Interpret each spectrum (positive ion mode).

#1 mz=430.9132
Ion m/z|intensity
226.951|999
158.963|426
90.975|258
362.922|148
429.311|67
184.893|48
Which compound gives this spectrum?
Likely inorganic or metal-containing ion. RT 14.6 min.

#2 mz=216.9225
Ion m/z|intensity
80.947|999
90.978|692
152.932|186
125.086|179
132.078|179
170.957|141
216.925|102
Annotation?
Probably not a sample metabolite as such: salt cluster ion, C2O2ClF3Na3+. This scan alone may not settle the call. RT 14.4 min.

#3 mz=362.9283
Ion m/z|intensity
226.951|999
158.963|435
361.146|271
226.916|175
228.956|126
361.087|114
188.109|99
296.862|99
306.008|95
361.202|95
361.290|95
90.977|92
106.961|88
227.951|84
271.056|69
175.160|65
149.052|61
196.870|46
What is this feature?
Likely inorganic or metal-containing ion. This scan alone may not settle the call. RT 14.5 min.

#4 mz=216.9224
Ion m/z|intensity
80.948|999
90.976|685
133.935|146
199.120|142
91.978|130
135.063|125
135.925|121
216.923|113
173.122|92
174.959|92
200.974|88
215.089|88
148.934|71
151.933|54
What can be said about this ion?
Likely inorganic or metal-containing ion. RT 14.4 min.

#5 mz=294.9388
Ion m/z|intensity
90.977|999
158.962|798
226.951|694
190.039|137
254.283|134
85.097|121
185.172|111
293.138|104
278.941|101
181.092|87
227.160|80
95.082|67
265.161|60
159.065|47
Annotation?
Likely inorganic or metal-containing ion. RT 14.6 min.

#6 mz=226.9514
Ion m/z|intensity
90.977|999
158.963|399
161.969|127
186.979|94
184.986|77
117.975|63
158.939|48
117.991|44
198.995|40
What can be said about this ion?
Likely inorganic or metal-containing ion. RT 14.5 min.

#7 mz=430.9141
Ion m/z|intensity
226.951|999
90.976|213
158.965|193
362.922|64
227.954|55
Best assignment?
Likely inorganic or metal-containing ion. RT 14.6 min.

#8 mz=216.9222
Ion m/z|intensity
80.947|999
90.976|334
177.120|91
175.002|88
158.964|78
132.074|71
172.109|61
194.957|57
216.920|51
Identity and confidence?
Probably not a sample metabolite as such: salt cluster ion, C2H2O4ClNa4+. RT 14.6 min.

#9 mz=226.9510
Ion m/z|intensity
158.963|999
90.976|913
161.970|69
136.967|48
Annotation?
Likely inorganic or metal-containing ion. RT 14.6 min.

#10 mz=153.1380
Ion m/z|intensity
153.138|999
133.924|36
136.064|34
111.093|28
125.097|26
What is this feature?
Ion formula probably C9H17N2+. This scan alone may not settle the call. RT 14.4 min.

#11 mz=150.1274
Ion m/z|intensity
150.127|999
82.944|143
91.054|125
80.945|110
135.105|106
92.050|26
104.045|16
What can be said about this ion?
Ion formula probably C10H16N+. RT 14.6 min.

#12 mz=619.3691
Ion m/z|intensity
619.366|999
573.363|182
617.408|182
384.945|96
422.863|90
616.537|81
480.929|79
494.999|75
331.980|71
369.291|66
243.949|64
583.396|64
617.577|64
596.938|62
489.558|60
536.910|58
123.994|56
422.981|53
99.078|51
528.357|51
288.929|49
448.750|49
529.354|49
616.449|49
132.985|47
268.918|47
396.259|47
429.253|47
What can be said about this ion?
Losses from the precursor: HCl to 583.396, CH2O2 to 573.363. No formula scored well. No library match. RT 14.5 min.

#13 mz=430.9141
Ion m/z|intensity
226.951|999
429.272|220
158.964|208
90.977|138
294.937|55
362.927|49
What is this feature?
Likely inorganic or metal-containing ion. RT 14.6 min.

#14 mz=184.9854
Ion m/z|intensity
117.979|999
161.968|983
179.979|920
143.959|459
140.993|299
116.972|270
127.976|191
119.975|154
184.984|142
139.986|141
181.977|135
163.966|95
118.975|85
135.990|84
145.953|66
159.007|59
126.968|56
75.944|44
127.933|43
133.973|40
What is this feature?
Likely inorganic or metal-containing ion. RT 14.7 min.

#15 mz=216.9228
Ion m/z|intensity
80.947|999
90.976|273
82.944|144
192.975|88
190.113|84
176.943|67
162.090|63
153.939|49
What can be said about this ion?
Probably not a sample metabolite as such: salt cluster ion, C2O2ClF3Na3+. RT 14.3 min.

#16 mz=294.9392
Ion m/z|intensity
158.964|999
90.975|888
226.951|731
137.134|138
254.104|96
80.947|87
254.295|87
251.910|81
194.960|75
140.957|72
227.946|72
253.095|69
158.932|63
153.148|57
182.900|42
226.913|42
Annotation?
Probably not a sample metabolite as such: salt cluster ion, C4O4F6Na3+. RT 14.6 min.

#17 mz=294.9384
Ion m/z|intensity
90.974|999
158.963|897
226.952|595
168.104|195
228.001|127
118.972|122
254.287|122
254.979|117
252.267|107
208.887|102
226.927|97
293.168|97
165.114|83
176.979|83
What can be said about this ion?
Likely inorganic or metal-containing ion. RT 14.6 min.

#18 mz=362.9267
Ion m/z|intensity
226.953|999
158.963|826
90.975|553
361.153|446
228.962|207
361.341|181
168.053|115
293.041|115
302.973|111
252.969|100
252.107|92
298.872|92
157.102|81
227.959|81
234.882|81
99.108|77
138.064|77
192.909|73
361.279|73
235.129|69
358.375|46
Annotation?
Likely inorganic or metal-containing ion. RT 14.6 min.

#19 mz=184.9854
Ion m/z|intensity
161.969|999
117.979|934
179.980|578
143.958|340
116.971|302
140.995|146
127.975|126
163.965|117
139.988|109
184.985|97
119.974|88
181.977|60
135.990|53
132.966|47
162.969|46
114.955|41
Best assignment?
Likely inorganic or metal-containing ion. RT 14.7 min.

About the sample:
Sample origin: Mus musculus
Acquired on: maXis
Treatment: saline, no Streptococcus
Material: fluid
Data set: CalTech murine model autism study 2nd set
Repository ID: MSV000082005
